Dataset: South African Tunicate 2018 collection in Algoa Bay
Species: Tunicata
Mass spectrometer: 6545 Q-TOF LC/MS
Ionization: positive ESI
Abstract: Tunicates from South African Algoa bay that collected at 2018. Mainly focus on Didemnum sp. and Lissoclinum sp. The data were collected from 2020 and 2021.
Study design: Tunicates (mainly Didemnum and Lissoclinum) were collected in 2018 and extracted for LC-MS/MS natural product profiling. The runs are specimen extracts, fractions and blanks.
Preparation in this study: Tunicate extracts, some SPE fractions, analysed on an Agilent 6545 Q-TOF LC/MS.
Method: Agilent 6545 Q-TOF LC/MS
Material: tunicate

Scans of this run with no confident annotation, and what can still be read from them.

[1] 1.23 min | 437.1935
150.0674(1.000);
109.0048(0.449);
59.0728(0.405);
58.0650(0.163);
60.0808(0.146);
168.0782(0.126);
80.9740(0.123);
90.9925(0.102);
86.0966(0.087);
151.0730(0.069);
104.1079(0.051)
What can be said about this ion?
Tentative composition C24H30NaO6+. This scan alone may not settle the call.
Peak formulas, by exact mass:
  168.0782 = C9H12O3+•
  150.0674 = C9H10O2+•

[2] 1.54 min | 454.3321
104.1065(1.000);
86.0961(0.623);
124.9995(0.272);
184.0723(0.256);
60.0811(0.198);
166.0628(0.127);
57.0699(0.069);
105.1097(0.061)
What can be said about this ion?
Probably LPC O-14:0, C22H48NO6P, as [M+H]+.
Peak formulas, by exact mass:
  184.0723 = C5H15NO4P+
  166.0628 = C5H13NO3P+
  124.9995 = C2H6O4P+
  104.1065 = C5H14NO+
  86.0961 = C5H12N+
  60.0811 = C3H10N+
  57.0699 = C4H9+

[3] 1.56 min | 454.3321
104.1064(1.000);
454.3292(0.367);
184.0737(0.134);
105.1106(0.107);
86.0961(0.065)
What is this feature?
Probably LPC O-14:0, C22H48NO6P, as [M+H]+.
Peak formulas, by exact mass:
  454.3292 = C22H49NO6P+ precursor
  104.1064 = C5H14NO+
  86.0961 = C5H12N+

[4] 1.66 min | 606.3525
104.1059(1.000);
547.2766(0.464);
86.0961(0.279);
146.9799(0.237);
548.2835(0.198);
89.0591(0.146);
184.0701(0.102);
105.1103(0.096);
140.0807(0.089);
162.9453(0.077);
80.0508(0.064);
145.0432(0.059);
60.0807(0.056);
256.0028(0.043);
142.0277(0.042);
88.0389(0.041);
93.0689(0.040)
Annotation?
C31H54NNaO7P+; most likely C31H54NO7P as [M+Na]+. No structure assigned. Likely class: Glycerophospholipids.
Peak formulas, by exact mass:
  548.2835 = C28H46NaO7P+•
  547.2766 = C28H45NaO7P+
  104.1059 = C5H14NO+
  93.0689 = C7H9+
  88.0389 = C3H6NO2+
  86.0961 = C5H12N+
  60.0807 = C3H10N+

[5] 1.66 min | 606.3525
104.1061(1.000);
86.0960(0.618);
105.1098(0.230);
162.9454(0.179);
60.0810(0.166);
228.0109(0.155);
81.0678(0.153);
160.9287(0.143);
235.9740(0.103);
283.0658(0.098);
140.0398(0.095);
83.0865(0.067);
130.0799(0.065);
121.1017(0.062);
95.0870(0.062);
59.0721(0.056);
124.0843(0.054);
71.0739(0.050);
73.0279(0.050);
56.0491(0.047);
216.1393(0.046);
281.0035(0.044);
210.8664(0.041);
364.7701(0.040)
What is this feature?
Probably LPC 23:5 or its isomer PC O-23:5, C31H54NO7P, as [M+Na]+. This scan alone may not settle the call.
Peak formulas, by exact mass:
  104.1061 = C5H14NO+
  86.0960 = C5H12N+
  73.0279 = C3H5O2+
  60.0810 = C3H10N+
  56.0491 = C3H6N+

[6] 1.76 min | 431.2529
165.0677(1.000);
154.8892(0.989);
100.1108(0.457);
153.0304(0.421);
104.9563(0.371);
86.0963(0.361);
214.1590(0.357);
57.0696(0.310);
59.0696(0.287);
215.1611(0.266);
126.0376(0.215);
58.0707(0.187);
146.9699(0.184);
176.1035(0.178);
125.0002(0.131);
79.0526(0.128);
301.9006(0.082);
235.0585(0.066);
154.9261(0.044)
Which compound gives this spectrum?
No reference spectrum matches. Formula: undetermined. Fragments with one fitting formula: 100.1108 C6H14N+, 86.0963 C5H12N+, 57.0696 C4H9+.

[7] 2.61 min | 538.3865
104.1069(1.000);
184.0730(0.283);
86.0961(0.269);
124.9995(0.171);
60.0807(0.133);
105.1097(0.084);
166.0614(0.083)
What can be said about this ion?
C27H57NO7P+; most likely C27H56NO7P as [M+H]+. No structure assigned. Likely class: Glycerophospholipids.
Peak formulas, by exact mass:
  184.0730 = C5H15NO4P+
  166.0614 = C5H13NO3P+
  124.9995 = C2H6O4P+
  104.1069 = C5H14NO+
  86.0961 = C5H12N+
  60.0807 = C3H10N+

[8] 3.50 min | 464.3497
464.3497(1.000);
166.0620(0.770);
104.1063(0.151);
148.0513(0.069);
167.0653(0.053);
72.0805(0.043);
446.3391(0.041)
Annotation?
Tentative composition C24H51NO5P+. Another ion of the same compound would help confirm this.
Peak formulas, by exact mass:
  464.3497 = C24H51NO5P+ precursor
  446.3391 = C24H49NO4P+
  166.0620 = C5H13NO3P+
  104.1063 = C5H14NO+
  72.0805 = C4H10N+

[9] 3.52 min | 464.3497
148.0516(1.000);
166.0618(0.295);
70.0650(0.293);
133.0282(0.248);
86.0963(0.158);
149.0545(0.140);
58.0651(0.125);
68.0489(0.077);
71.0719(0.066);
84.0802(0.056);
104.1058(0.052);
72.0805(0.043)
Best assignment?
Tentative composition C24H51NO5P+. Another ion of the same compound would help confirm this.
Peak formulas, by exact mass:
  166.0618 = C5H13NO3P+
  133.0282 = C8H5O2+
  104.1058 = C5H14NO+
  86.0963 = C5H12N+
  84.0802 = C5H10N+
  72.0805 = C4H10N+
  70.0650 = C4H8N+
  68.0489 = C4H6N+
  58.0651 = C3H8N+

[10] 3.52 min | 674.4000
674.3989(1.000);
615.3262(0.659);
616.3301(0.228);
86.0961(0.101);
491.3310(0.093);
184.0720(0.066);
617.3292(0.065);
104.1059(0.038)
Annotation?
Ion formula C32H62NNaO10P+; adduct and structure open. Likely class: Glycerophospholipids.
Peak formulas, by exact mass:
  674.3989 = C32H62NNaO10P+ precursor
  615.3262 = C29H53NaO10P+
  491.3310 = C27H48NaO6+
  104.1059 = C5H14NO+
  86.0961 = C5H12N+

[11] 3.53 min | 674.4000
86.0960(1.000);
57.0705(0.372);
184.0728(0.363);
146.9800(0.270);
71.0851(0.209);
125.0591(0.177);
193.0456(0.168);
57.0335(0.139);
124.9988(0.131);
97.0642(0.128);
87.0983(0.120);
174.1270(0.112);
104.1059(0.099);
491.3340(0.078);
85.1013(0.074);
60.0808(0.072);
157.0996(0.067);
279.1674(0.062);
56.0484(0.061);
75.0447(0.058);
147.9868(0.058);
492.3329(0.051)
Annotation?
Ion formula C32H62NNaO10P+; adduct and structure open. Likely class: Glycerophospholipids. This scan alone may not settle the call.
Peak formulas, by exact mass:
  193.0456 = C8H10NaO4+
  174.1270 = C12H16N+
  157.0996 = C12H13+
  147.9868 = C3H2NO6+
  146.9800 = C3HNO6+•
  125.0591 = C7H9O2+
  104.1059 = C5H14NO+
  97.0642 = C6H9O+
  86.0960 = C5H12N+
  85.1013 = C6H13+
  71.0851 = C5H11+
  60.0808 = C3H10N+
  57.0705 = C4H9+
  57.0335 = C3H5O+
  56.0484 = C3H6N+

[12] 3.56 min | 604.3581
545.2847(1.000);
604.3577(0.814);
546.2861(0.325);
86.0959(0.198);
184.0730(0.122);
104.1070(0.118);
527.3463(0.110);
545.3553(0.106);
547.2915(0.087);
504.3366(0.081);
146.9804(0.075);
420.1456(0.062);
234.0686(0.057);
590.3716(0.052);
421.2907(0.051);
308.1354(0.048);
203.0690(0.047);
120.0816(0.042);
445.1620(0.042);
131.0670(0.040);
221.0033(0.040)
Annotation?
Tentative composition C28H56NNaO9P+. Likely class: Glycerophospholipids.
Peak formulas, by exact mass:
  604.3577 = C28H56NNaO9P+ precursor
  545.3553 = C27H55NaO7P+
  545.2847 = C25H47NaO9P+
  527.3463 = C27H53NaO6P+
  203.0690 = C12H11O3+
  146.9804 = C2H5NaO4P+
  104.1070 = C5H14NO+
  86.0959 = C5H12N+

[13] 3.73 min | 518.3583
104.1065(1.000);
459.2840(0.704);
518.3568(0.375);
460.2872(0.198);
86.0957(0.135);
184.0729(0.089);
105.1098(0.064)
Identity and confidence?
Probably LPC O-17:0, C25H54NO6P, as [M+Na]+.
Peak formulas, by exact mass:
  518.3568 = C25H54NNaO6P+ precursor
  459.2840 = C22H45NaO6P+
  104.1065 = C5H14NO+
  86.0957 = C5H12N+

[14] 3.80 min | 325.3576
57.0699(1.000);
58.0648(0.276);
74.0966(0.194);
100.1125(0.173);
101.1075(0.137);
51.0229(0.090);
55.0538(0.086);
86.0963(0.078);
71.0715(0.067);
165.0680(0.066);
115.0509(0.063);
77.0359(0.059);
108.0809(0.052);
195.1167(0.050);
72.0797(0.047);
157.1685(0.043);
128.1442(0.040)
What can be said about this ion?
Tentative composition C21H45N2+.
Peak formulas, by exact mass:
  157.1685 = C9H21N2+
  101.1075 = C5H13N2+
  100.1125 = C6H14N+
  86.0963 = C5H12N+
  74.0966 = C4H12N+
  72.0797 = C4H10N+
  58.0648 = C3H8N+
  57.0699 = C4H9+
  55.0538 = C4H7+
  51.0229 = C4H3+
Structure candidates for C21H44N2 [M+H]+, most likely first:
  N-Oleyl-1,3-propanediamine, CCCCCCCCC=CCCCCCCCCNCCCN, p=14%
  1-hexadecyl-4-methylpiperazine, CCCCCCCCCCCCCCCCN1CCN(C)CC1, p=5%
  other, p=81%

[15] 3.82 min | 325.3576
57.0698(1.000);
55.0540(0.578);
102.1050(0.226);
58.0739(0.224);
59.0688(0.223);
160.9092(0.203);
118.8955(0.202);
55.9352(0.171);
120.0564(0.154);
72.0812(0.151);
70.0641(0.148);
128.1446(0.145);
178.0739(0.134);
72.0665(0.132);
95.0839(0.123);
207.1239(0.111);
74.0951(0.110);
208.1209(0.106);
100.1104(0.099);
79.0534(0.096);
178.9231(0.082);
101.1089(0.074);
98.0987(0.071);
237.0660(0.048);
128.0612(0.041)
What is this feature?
Ion formula C21H45N2+; adduct and structure open. This scan alone may not settle the call.
